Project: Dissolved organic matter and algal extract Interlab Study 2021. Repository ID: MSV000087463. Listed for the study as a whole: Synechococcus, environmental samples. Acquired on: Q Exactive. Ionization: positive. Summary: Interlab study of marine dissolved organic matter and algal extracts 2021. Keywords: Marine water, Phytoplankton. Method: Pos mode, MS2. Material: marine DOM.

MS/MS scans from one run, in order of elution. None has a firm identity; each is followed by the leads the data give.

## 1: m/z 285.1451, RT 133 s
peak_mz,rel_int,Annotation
70.0660,995,C4H8N+
84.0451,482,C4H6NO+
110.0606,674,C6H8NO+ (C7H13NO4 lost)
111.0445,476,C6H7O2+ (C7H14N2O3 lost)
128.0712,684,C6H10NO2+ (C7H11NO3 lost)
135.0440,518,C8H7O2+ (C5H14N2O3 lost)
142.0868,524,C7H12NO2+ (C6H9NO3 lost)
197.0929,1224,C9H13N2O3+ (C4H8O2 lost)
208.0974,426,C11H14NO3+ (C2H7NO2 lost)
226.1470,1404,
239.1037,581,C11H15N2O4+ (C2H6O lost)
241.0826,963,C10H13N2O5+ (C3H8 lost)
242.1322,544,
267.0968,534,
267.1349,726,C13H19N2O4+ (H2O lost)
268.1188,550,C13H18NO5+ (NH3 lost)
270.1215,1007,C12H18N2O5+•
285.1468,10000,precursor
The ion is C13H21N2O5+. A better scan would help confirm this. (p = 0.93)

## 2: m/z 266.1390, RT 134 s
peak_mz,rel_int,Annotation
70.0660,278,C4H8N+ (C10H12O4 lost)
72.0816,224,C4H10N+ (C10H10O4 lost)
84.0450,204,C4H6NO+ (C10H14O3 lost)
86.0971,347,C5H12N+ (C9H8O4 lost)
120.0814,298,C8H10N+ (C6H10O4 lost)
162.0918,217,C10H12NO+ (C4H8O3 lost)
176.1071,554,C11H14NO+ (C3H6O3 lost)
177.1148,956,
206.1186,273,C12H16NO2+ (C2H4O2 lost)
207.0773,453,
221.1292,274,
231.1138,388,
247.1082,769,
248.1100,363,
248.1317,303,
249.0862,340,
249.1239,1422,
266.1396,10000,precursor
Ion formula probably C14H20NO4+. (p = 0.87)

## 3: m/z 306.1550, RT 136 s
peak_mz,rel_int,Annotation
60.0454,4467,C2H6NO+
70.0659,3126,C4H8N+
74.0610,5690,C3H8NO+
82.0659,3328,C5H8N+
83.0500,3686,C5H7O+
84.0452,4964,C4H6NO+
87.0447,3106,C4H7O2+
98.0606,5014,C5H8NO+
99.0447,4290,C5H7O2+
110.0603,4240,C6H8NO+ (C7H16O6 lost)
111.0447,3555,C6H7O2+ (C7H17NO5 lost)
111.0809,7627,C7H11O+ (C6H13NO6 lost)
116.0710,5844,C5H10NO2+ (C8H14O5 lost)
126.0553,4778,C6H8NO2+ (C7H16O5 lost)
130.0863,4705,C6H12NO2+ (C7H12O5 lost)
261.1240,3090,
263.1757,10000,
289.1194,6384,
The ion is C13H24NO7+. (p = 0.98)

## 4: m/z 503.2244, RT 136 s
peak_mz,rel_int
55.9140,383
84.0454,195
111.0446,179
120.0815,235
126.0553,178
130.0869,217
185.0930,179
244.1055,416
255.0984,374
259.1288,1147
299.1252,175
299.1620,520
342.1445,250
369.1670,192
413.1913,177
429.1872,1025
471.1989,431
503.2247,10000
Losses from the precursor: CH4O to 471.1989. By mass alone: 130.0869 C6H12NO2+, 120.0815 C8H10N+, 111.0446 C6H7O2+, 84.0454 C4H6NO+. Possible markers: 120.0815 (phenylalanine immonium), 84.0454 (glutamate or glutamine fragment). Tentative formulas, best first: C22H35N2O11+ (score 0.17, explains 94%).

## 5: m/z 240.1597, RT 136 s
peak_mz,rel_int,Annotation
70.0662,361,C4H8N+ (C9H14O3 lost)
82.0659,288,C5H8N+ (C8H14O3 lost)
83.0501,409,C5H7O+ (C8H15NO2 lost)
84.0452,331,C4H6NO+ (C9H16O2 lost)
84.0816,250,C5H10N+ (C8H12O3 lost)
98.0608,274,C5H8NO+ (C8H14O2 lost)
110.0606,338,C6H8NO+ (C7H14O2 lost)
111.0446,259,C6H7O2+ (C7H15NO lost)
150.0917,298,C9H12NO+ (C4H10O2 lost)
180.1020,286,C10H14NO2+ (C3H8O lost)
194.0807,332,
194.1179,232,C11H16NO2+ (C2H6O lost)
195.1140,241,
222.0760,652,
222.1111,401,
222.1477,560,
223.1082,653,
240.1598,10000,precursor
Likely formula C13H21NO3 ([M+H]+, ion C13H22NO3+). (p = 0.76)

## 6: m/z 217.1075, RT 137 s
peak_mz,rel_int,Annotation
55.0552,1086,C4H7+ (C6H10O5 lost)
83.0499,2189,C5H7O+ (C5H10O4 lost)
84.0451,2080,
89.0604,1127,C4H9O2+ (C6H8O3 lost)
96.0451,695,
98.0607,850,
101.0603,1477,C5H9O2+ (C5H8O3 lost)
111.0445,5293,C6H7O2+ (C4H10O3 lost)
126.0553,2781,
127.0756,800,C7H11O2+ (C3H6O3 lost)
129.0548,3489,C6H9O3+ (C4H8O2 lost)
138.0551,3965,
155.0704,10000,C8H11O3+ (C2H6O2 lost)
156.0755,673,
158.0811,699,
168.0659,702,
173.0812,7539,C8H13O4+ (C2H4O lost)
217.1071,6470,precursor
Ion formula probably C10H17O5+. (p = 0.73)

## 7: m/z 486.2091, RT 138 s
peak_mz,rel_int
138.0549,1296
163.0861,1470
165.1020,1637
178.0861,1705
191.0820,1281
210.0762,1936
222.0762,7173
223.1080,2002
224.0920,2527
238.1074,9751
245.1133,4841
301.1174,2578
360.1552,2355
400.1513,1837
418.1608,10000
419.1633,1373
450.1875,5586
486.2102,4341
Losses from the precursor: 2 H2O to 450.1875. Tentative formulas, best first: C21H32N3O10+ (score 0.20, explains 93%).

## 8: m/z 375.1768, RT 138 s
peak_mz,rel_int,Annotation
184.0846,259,C8H12N2O3+•
213.0877,174,C9H13N2O4+ (C7H14O4 lost)
244.1054,423,C10H16N2O5+•
256.1052,500,C8H18NO8+ (C8H9N lost)
257.1130,560,C11H17N2O5+ (C5H10O3 lost)
270.1200,150,C9H20NO8+ (C7H7N lost)
282.1218,152,
283.1278,318,
285.1082,262,C12H17N2O6+ (C4H10O2 lost)
310.1168,418,C14H18N2O6+•
311.1224,333,
315.1194,341,C13H19N2O7+ (C3H8O lost)
316.1269,885,C13H20N2O7+•
331.1499,1729,C14H23N2O7+ (C2H4O lost)
332.1544,204,
342.1415,426,C15H22N2O7+•
360.1531,429,C15H24N2O8+•
375.1766,10000,precursor
Likely formula C16H26N2O8 ([M+H]+, ion C16H27N2O8+). (p = 0.90)

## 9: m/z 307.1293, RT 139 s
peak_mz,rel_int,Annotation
58.0661,430,C3H8N+
60.0454,442,C2H6NO+
70.0660,487,C4H8N+
74.0610,445,C3H8NO+
84.0450,540,C4H6NO+
85.0292,487,C4H5O2+
88.0764,449,C4H10NO+
99.0447,563,C5H7O2+
110.0603,506,C6H8NO+ (C9H11NO4 lost)
111.0447,516,C6H7O2+ (C9H12N2O3 lost)
111.0811,609,C7H11O+ (C8H8N2O4 lost)
116.0710,469,C5H10NO2+ (C10H9NO3 lost)
130.0869,508,C6H12NO2+ (C9H7NO3 lost)
245.1279,428,
263.1759,1189,
276.1431,543,
289.1172,1859,
307.1303,10000,precursor
Likely formula C15H18N2O5 ([M+H]+, ion C15H19N2O5+). (p = 0.77)

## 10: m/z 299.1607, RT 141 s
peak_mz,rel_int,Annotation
60.0453,237,C2H6NO+
70.0660,406,C4H8N+
84.0814,211,C5H10N+
86.0969,250,C5H12N+
110.0605,241,C6H8NO+ (C8H15NO4 lost)
111.0442,243,C6H7O2+ (C8H16N2O3 lost)
124.0759,287,C7H10NO+ (C7H13NO4 lost)
138.0915,274,C8H12NO+ (C6H11NO4 lost)
156.1021,635,C8H14NO2+ (C6H9NO3 lost)
224.1155,703,C11H16N2O3+•
225.1233,1396,C11H17N2O3+ (C3H6O2 lost)
239.1389,893,C12H19N2O3+ (C2H4O2 lost)
252.1103,1664,C12H16N2O4+•
253.1179,1131,C12H17N2O4+ (C2H6O lost)
281.1130,422,
281.1463,295,
284.1371,973,C13H20N2O5+•
299.1603,10000,precursor
Ion formula probably C14H23N2O5+. (p = 0.80)

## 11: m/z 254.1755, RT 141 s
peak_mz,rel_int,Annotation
70.0660,222,C4H8N+ (C10H16O3 lost)
82.0658,159,C5H8N+ (C9H16O3 lost)
83.0498,165,C5H7O+ (C9H17NO2 lost)
84.0816,178,C5H10N+ (C9H14O3 lost)
98.0605,188,C5H8NO+ (C9H16O2 lost)
110.0604,207,C6H8NO+ (C8H16O2 lost)
111.0444,193,C6H7O2+ (C8H17NO lost)
123.0806,159,
124.0760,211,C7H10NO+ (C7H14O2 lost)
127.0871,158,
136.0757,208,C8H10NO+ (C6H14O2 lost)
152.0706,180,C8H10NO2+ (C6H14O lost)
194.1181,174,C11H16NO2+ (C3H8O lost)
208.1337,161,C12H18NO2+ (C2H6O lost)
236.0910,370,
236.1275,233,
237.1225,298,
254.1754,10000,precursor
Ion formula probably C14H24NO3+. (p = 0.58).
Ranked candidates for C14H23NO3 [M+H]+: CCCC(=NOCC)C1=C(O)CC(C)(C)CC1=O, p=0.06 | CC(C)C1CC(C2CC(C(C)C)C(=O)O2)NC1=O, p=0.04 | none of these, p=0.90

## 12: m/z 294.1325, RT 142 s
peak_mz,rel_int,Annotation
70.0660,490,C4H8N+
84.0452,525,C4H6NO+
84.0815,965,C5H10N+
85.0291,614,C4H5O2+
86.0607,495,C4H8NO+
102.0554,534,C4H8NO2+ (C11H12O3 lost)
116.0710,699,C5H10NO2+ (C10H10O3 lost)
126.0552,495,C6H8NO2+ (C9H12O3 lost)
138.0553,495,C7H8NO2+ (C8H12O3 lost)
140.0710,483,C7H10NO2+ (C8H10O3 lost)
232.0959,597,
244.1173,667,
248.1093,517,
249.1237,1169,
262.1284,945,
271.1104,478,
277.1190,1120,
294.1341,10000,precursor
Ion formula probably C15H20NO5+. The call may need more than this one scan. (p = 0.64)

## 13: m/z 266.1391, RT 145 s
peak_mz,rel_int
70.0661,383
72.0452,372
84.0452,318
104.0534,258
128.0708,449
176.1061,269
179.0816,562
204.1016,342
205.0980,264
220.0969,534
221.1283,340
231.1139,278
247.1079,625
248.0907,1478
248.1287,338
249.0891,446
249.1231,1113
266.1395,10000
Ion formula probably C14H20NO4+. A better scan would help confirm this.

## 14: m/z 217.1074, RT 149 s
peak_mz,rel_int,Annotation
55.0552,1448,C4H7+ (C6H10O5 lost)
83.0499,2605,C5H7O+ (C5H10O4 lost)
84.0452,3823,
98.0607,1569,
101.0604,1582,C5H9O2+ (C5H8O3 lost)
111.0445,6152,C6H7O2+ (C4H10O3 lost)
123.0808,1897,
126.0553,6006,
127.0756,1305,C7H11O2+ (C3H6O3 lost)
129.0549,3362,C6H9O3+ (C4H8O2 lost)
138.0551,3623,
140.0707,2007,
155.0704,10000,C8H11O3+ (C2H6O2 lost)
158.0813,2445,
173.0811,7515,C8H13O4+ (C2H4O lost)
182.0814,2069,
200.0917,1390,
217.1071,5874,precursor
Ion formula probably C10H17O5+. (p = 0.54)

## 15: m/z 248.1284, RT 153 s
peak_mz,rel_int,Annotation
56.0504,227,C3H6N+ (C11H12O3 lost)
72.0817,287,C4H10N+ (C10H8O3 lost)
83.0498,188,C5H7O+ (C9H11NO2 lost)
84.0453,193,C4H6NO+ (C10H12O2 lost)
86.0974,182,C5H12N+ (C9H6O3 lost)
101.0604,198,C5H9O2+ (C9H9NO lost)
104.0534,442,
116.0712,403,C5H10NO2+ (C9H8O lost)
144.0658,181,C6H10NO3+ (C8H8 lost)
176.0921,200,
188.1076,176,C12H14NO+ (C2H4O2 lost)
202.1226,226,C13H16NO+ (CH2O2 lost)
203.1186,310,
229.0985,178,
230.1187,381,C14H16NO2+ (H2O lost)
231.1130,826,
232.1331,254,
248.1287,10000,precursor
Ion formula probably C14H18NO3+. (p = 0.84)

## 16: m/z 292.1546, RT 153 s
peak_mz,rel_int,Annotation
60.0455,204,C2H6NO+
71.0500,299,C4H7O+
83.0501,220,C5H7O+
85.0292,342,C4H5O2+
99.0448,514,C5H7O2+ (C11H15NO2 lost)
102.0556,415,C4H8NO2+ (C12H14O2 lost)
110.0609,247,C6H8NO+ (C10H14O3 lost)
115.0393,312,C5H7O3+ (C11H15NO lost)
162.0770,245,C6H12NO4+ (C10H10 lost)
231.1142,387,
247.1091,237,
247.1428,263,
249.1229,435,
274.1184,215,
274.1489,302,
275.1044,629,
275.1417,391,
292.1571,10000,precursor
Ion formula probably C16H22NO4+. A better scan would help confirm this. (p = 0.84)

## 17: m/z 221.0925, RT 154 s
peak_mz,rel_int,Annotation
83.0500,253,
84.0452,287,
111.0445,360,
128.0707,299,
130.0654,1674,C9H8N+ (C2H5NO3 lost)
132.0446,925,C8H6NO+ (C3H7NO2 lost)
157.0762,932,C10H9N2+ (CH2O2 + H2O lost)
158.0602,3253,C10H8NO+ (CH5NO2 lost)
170.0809,454,
174.1280,532,
175.0868,10000,C10H11N2O+ (CH2O2 lost)
176.0901,728,
176.1067,256,
202.1227,627,
203.0820,1591,C11H11N2O2+ (H2O lost)
204.0667,534,C11H10NO3+ (NH3 lost)
204.1015,381,
221.0932,4582,precursor
[M+H]+ of C11H12N2O3; best candidate, uncertain: Oxindolylalanine, NC(CC1C(=O)Nc2ccccc21)C(=O)O. (p = 0.61).
Ranked candidates for C11H12N2O3 [M+H]+: Oxindolylalanine, NC(CC1C(=O)Nc2ccccc21)C(=O)O, p=0.61 | O=C(O)C1CC2c3ccccc3NOC2N1, p=0.04 | 2-(3-amino-2-oxo-3,4-dihydro-1H-quinolin-4-yl)acetic acid, NC1C(=O)Nc2ccccc2C1CC(=O)O, p=0.04 | O=C(O)C1CC2(O)c3ccccc3NC2N1, p=0.03 | none of these, p=0.28

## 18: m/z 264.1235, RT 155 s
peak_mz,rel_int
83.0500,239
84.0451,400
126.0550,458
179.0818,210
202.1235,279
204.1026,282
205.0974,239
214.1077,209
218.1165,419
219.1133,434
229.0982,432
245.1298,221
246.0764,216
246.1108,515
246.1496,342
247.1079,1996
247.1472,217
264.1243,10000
Likely formula C14H17NO4 ([M+H]+, ion C14H18NO4+).

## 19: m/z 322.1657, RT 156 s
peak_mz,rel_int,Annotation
70.0660,646,C4H8N+
72.0816,350,C4H10N+
83.0498,390,C5H7O+
84.0452,625,C4H6NO+
110.0606,378,C6H8NO+
111.0447,417,C6H7O2+
166.1228,371,C10H16NO+ (C7H8O4 lost)
168.0661,353,C8H10NO3+ (C9H14O2 lost)
261.1237,450,
261.1497,598,C16H21O3+ (CH3NO2 lost)
277.1184,538,
290.1603,382,
303.1349,414,
304.0740,719,
304.1278,362,
305.1140,1434,
305.1510,396,
322.1661,10000,precursor
Ion formula probably C17H24NO5+. The call may need more than this one scan. (p = 0.67)

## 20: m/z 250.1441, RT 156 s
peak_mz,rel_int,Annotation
101.0604,483,C5H9O2+ (C9H11NO lost)
123.0808,628,
124.0761,239,C7H10NO+ (C7H10O2 lost)
126.0556,270,C6H8NO2+ (C8H12O lost)
146.0601,328,C9H8NO+ (C5H12O2 lost)
158.0816,311,C7H12NO3+ (C7H8 lost)
161.1077,325,
187.1235,539,
189.1033,278,
190.1226,302,C12H16NO+ (C2H4O2 lost)
204.1021,289,C12H14NO2+ (C2H6O lost)
206.1177,261,C12H16NO2+ (C2H4O lost)
231.1129,546,
232.0966,489,
232.1335,555,C14H18NO2+ (H2O lost)
233.0927,992,
233.1281,419,
250.1443,10000,precursor
The ion is C14H20NO3+. (p = 0.99)

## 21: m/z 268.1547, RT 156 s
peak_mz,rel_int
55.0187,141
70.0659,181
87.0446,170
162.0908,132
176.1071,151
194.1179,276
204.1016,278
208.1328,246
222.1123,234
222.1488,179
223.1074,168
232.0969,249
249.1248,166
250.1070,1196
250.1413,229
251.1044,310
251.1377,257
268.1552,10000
The ion is C14H22NO4+. Another ion of the same compound would help confirm this.

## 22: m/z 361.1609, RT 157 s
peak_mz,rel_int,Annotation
70.0661,832,C4H8N+
72.0816,1630,C4H10N+
74.0609,635,C3H8NO+
84.0452,793,C4H6NO+
84.0815,775,C5H10N+
86.0609,565,C4H8NO+
86.0972,2489,C5H12N+
98.0608,593,C5H8NO+
110.0605,719,C6H8NO+
116.0713,746,C5H10NO2+
126.0555,640,C6H8NO2+
129.1028,624,C6H13N2O+
185.1651,696,C10H21N2O+ (C5H4O7 lost)
269.1133,1964,C12H17N2O5+ (C3H8O3 lost)
296.1018,554,C13H16N2O6+•
328.1269,931,C14H20N2O7+•
346.1370,709,C14H22N2O8+•
361.1626,10000,precursor
Likely formula C15H24N2O8 ([M+H]+, ion C15H25N2O8+). A better scan would help confirm this. (p = 0.73)

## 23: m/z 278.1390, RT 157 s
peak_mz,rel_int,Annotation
70.0659,321,C4H8N+
74.0610,396,C3H8NO+
84.0452,498,C4H6NO+ (C11H14O3 lost)
116.0711,815,C5H10NO2+ (C10H10O2 lost)
126.0917,546,C7H12NO+ (C8H8O3 lost)
136.0758,513,C8H10NO+ (C7H10O3 lost)
144.0658,396,C6H10NO3+ (C9H10O lost)
149.0233,470,C8H5O3+ (C7H15NO lost)
176.0922,592,C7H14NO4+ (C8H6 lost)
179.0817,251,
231.1131,1167,
232.1153,290,
233.1286,450,
259.1082,1074,
260.1327,305,
261.0882,315,
261.1243,994,
278.1402,10000,precursor
Likely formula C15H19NO4 ([M+H]+, ion C15H20NO4+). (p = 0.71)

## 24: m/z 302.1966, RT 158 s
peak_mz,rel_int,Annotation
60.0454,411,C2H6NO+
70.0660,518,C4H8N+
72.0817,825,C4H10N+
83.0500,403,C5H7O+
84.0453,418,C4H6NO+
84.0816,662,C5H10N+
85.0656,800,C5H9O+
86.0972,1909,C5H12N+
102.0554,395,C4H8NO2+
111.0445,405,C6H7O2+ (C9H21NO3 lost)
123.1172,501,C9H15+ (C6H13NO5 lost)
145.0497,1908,C6H9O4+ (C9H19NO lost)
162.0763,2781,C6H12NO4+ (C9H16O lost)
185.1649,751,
202.1075,8564,C9H16NO4+ (C6H12O lost)
203.0819,896,
203.1101,600,
302.1959,10000,precursor
Ion formula probably C15H28NO5+. (p = 0.61).
Ranked candidates for C15H27NO5 [M+H]+: CC1(C)CC(O)CC(C)(C)N1CCOC(=O)CCC(=O)O, p=0.20 | CC1(C)CC(O)CC(C)(C)N1C(CCCC(=O)O)C(=O)O (in silico), p=0.09 | CC1(C)CC(O)CC(C)(C)N1CCOC(=O)CCOC=O, p=0.04 | none of these, p=0.67

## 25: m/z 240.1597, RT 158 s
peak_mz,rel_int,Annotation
70.0659,178,C4H8N+ (C9H14O3 lost)
84.0815,299,C5H10N+ (C8H12O3 lost)
89.0604,1190,
110.0605,221,C6H8NO+ (C7H14O2 lost)
117.0552,226,C5H9O3+ (C8H13N lost)
120.0812,1340,C8H10N+ (C5H12O3 lost)
123.0807,569,
126.0917,217,C7H12NO+ (C6H10O2 lost)
133.0861,662,
180.1019,201,C10H14NO2+ (C3H8O lost)
180.1383,177,C11H18NO+ (C2H4O2 lost)
195.1234,1647,
221.1292,240,
222.0750,180,
222.1103,284,
222.1485,486,C13H20NO2+ (H2O lost)
223.1093,230,
240.1594,10000,precursor
Likely formula C13H21NO3 ([M+H]+, ion C13H22NO3+). (p = 0.85)
